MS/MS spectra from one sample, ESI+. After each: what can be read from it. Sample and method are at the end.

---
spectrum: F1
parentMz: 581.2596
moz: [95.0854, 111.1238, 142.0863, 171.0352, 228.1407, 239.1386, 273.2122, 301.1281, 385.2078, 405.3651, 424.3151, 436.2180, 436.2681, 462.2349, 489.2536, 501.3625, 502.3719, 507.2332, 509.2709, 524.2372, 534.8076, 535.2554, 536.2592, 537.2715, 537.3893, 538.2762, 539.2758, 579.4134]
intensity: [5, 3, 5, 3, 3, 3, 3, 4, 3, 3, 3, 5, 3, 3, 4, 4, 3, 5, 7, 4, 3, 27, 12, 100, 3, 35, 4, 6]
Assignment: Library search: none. No formula scored well. Precursor loses CO2 to 537.2715, CH2O2 to 535.2554. Small ions: 95.0854 C7H11+. It comes off at 710 s.

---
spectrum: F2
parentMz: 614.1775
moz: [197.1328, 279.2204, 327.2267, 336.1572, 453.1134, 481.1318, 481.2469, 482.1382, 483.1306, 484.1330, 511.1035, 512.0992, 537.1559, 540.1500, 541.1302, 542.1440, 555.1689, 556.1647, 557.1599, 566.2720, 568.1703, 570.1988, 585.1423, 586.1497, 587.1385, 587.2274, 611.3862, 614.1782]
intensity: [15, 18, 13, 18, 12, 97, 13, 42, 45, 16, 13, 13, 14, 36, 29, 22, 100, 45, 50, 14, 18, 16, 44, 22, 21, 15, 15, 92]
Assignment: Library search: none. No formula scored well. Precursor loses CH2O2 to 568.1703. It comes off at 714 s.

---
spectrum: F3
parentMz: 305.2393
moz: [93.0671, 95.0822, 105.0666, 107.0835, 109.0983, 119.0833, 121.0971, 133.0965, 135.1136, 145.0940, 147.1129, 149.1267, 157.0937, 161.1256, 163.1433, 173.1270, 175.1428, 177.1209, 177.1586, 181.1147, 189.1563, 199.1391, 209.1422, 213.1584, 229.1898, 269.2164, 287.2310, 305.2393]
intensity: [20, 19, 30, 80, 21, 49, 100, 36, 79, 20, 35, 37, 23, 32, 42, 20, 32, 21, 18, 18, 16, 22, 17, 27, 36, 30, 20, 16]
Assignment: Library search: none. No formula scored well. Precursor loses 2 H2O to 269.2164. Small ions: 149.1267 C6H17N2O2+. It comes off at 719 s.

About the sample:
Listed for the study as a whole: Homo sapiens, Rattus norvegicus
Acquired on: maXis
Preparation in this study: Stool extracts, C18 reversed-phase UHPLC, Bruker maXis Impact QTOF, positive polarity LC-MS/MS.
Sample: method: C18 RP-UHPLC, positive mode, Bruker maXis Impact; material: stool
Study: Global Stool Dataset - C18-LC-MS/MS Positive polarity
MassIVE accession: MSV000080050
